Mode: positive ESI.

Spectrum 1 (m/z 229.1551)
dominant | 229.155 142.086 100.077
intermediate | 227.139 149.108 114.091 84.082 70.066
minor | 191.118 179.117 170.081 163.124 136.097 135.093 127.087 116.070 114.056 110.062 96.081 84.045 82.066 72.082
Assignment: Likely formula C11H20N2O3 ([M+H]+, ion C11H21N2O3+). Confidence 0.82. tR 23 s.
Annotated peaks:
  m/z 70.066 C4H8N+
  m/z 72.082 C4H10N+
  m/z 82.066 C5H8N+
  m/z 84.045 C4H6NO+
  m/z 96.081 C6H10N+
  m/z 100.077 C5H10NO+
  m/z 114.056 C5H8NO2+
  m/z 114.091 C6H12NO+
  m/z 127.087 C6H11N2O+
  m/z 136.097 C5H14NO3+
  m/z 142.086 C7H12NO2+
  m/z 149.108 C9H13N2+
  m/z 163.124 C10H15N2+
  m/z 170.081 C8H12NO3+
  m/z 229.155 C11H21N2O3+ (precursor)

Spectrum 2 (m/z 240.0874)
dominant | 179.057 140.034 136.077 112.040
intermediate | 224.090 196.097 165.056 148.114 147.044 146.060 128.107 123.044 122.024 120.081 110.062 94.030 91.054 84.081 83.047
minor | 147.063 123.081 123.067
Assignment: Likely formula C11H13NO5 ([M+H]+, ion C11H14NO5+). Confidence 0.93. tR 28 s.
Annotated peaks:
  m/z 84.081 C5H10N+
  m/z 91.054 C7H7+
  m/z 94.030 C5H4NO+
  m/z 112.040 C5H6NO2+
  m/z 120.081 C8H10N+
  m/z 122.024 C6H4NO2+
  m/z 123.044 C7H7O2+
  m/z 123.081 C8H11O+
  m/z 136.077 C8H10NO+
  m/z 140.034 C6H6NO3+
  m/z 146.060 C9H8NO+
  m/z 147.044 C9H7O2+
  m/z 165.056 C9H9O3+
  m/z 196.097 C10H14NO3+

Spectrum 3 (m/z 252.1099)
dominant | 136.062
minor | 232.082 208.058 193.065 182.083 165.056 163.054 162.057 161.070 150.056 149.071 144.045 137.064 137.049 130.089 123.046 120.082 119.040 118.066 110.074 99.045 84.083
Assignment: Likely formula C10H13N5O3 ([M+H]+, ion C10H14N5O3+). Confidence 1.00. tR 31 s.
Annotated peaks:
  m/z 118.066 C8H8N+
  m/z 120.082 C8H10N+
  m/z 136.062 C5H6N5+
  m/z 149.071 C8H9N2O+
  m/z 150.056 C8H8NO2+
Chance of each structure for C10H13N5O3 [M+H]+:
  0.30 cordycepin, Nc1ncnc2c1ncn2C1OC(CO)CC1O
  0.15 Deoxyadenosine, Nc1ncnc2c1ncn2C1CC(O)C(CO)O1
  0.12 5'-deoxyadenosine, CC1OC(n2cnc3c(N)ncnc32)C(O)C1O
  0.05 Oxetanocin A, Nc1ncnc2c1ncn2C1OC(CO)C1CO
  0.38 other

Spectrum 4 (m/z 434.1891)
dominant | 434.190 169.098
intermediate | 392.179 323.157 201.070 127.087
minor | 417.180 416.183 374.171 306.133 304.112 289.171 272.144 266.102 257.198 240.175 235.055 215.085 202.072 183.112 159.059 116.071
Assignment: Likely formula C17H31N5O4S2 ([M+H]+, ion C17H32N5O4S2+). A better scan would help confirm this. Confidence 0.81. tR 32 s.
Annotated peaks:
  m/z 116.071 C5H10NO2+
  m/z 127.087 C6H11N2O+
  m/z 159.059 C6H11N2OS+
  m/z 169.098 C8H13N2O2+
  m/z 183.112 C7H13N5O+•
  m/z 215.085 C9H15N2O2S+
  m/z 235.055 C11H11N2O2S+
  m/z 257.198 C12H25N4O2+
  m/z 272.144 C12H22N3O2S+
  m/z 289.171 C12H25N4O2S+
  m/z 306.133 C12H24N3O2S2+
  m/z 392.179 C15H30N5O3S2+
  m/z 434.190 C17H32N5O4S2+ (precursor)

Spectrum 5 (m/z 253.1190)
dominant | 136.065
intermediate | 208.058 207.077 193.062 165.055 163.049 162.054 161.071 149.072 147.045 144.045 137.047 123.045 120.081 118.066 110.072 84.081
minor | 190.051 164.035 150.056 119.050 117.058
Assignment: Ion formula probably C12H17N2O4+. Confidence 0.67. tR 32 s.
Annotated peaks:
  m/z 84.081 C5H10N+
  m/z 117.058 C8H7N+•
  m/z 118.066 C8H8N+
  m/z 119.050 C8H7O+
  m/z 120.081 C8H10N+
  m/z 123.045 C7H7O2+
  m/z 136.065 C7H8N2O+•
  m/z 144.045 C9H6NO+
  m/z 147.045 C9H7O2+
  m/z 149.072 C8H9N2O+
  m/z 150.056 C8H8NO2+
  m/z 161.071 C9H9N2O+
  m/z 164.035 C8H6NO3+
  m/z 165.055 C9H9O3+
  m/z 190.051 C10H8NO3+
  m/z 193.062 C9H9N2O3+
  m/z 207.077 C10H11N2O3+
Chance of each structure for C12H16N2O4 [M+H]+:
  0.20 CC(N)C(=O)NC(Cc1ccc(O)cc1)C(=O)O
  0.04 H-Beta-Ala-Tyr-OH, NCCC(=O)NC(Cc1ccc(O)cc1)C(=O)O
  0.76 other

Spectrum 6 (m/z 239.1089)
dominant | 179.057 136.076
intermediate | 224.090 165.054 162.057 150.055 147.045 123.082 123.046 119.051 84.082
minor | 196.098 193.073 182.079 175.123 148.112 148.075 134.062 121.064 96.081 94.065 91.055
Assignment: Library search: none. No confident formula. Small ions: 91.055 C7H7+, 84.082 C5H10N+. Commonly read as 84.082 (lysine or pipecolate immonium), though other structures fit. tR 34 s.

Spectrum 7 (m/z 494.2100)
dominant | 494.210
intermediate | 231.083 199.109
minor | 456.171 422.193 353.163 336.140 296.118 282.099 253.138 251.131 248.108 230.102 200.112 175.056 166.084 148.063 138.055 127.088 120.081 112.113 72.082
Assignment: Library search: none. No confident formula. Small ions: 127.088 C6H11N2O+, 120.081 C8H10N+, 112.113 C7H14N+. Commonly read as 120.081 (phenylalanine immonium), though other structures fit. tR 38 s.

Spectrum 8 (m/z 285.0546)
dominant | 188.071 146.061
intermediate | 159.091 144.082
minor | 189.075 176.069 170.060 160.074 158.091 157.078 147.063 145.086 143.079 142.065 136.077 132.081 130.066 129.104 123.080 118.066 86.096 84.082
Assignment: [M+H]+ of C11H12N2O5S, probably 3-(1H-indol-3-yl)-2-(sulfoamino)propanoic acid, O=C(O)C(Cc1c[nH]c2ccccc12)NS(=O)(=O)O. Confidence 0.73. tR 45 s.
Annotated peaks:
  m/z 118.066 C8H8N+ from *c1c[nH]c2ccccc12
  m/z 130.066 C9H8N+ indolylmethyl (quinolinium)
  m/z 132.081 C9H10N+ from *Cc1c[nH]c2ccccc12
  m/z 142.065 C10H8N+
  m/z 144.082 C10H10N+
  m/z 146.061 C9H8NO+
  m/z 188.071 C11H10NO2+ from *C(Cc1c[nH]c2ccccc12)C(=O)O
Chance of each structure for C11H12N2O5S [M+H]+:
  0.73 3-(1H-indol-3-yl)-2-(sulfoamino)propanoic acid, O=C(O)C(Cc1c[nH]c2ccccc12)NS(=O)(=O)O
  0.27 other

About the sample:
Sample origin: Mus musculus
Instrument: maXis
Preparation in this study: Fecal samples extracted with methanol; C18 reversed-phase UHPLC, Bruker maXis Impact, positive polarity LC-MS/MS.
Extract: methanol
Method: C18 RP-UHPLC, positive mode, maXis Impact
Material: feces
Data set: SEED Mouse Fecal
Accession: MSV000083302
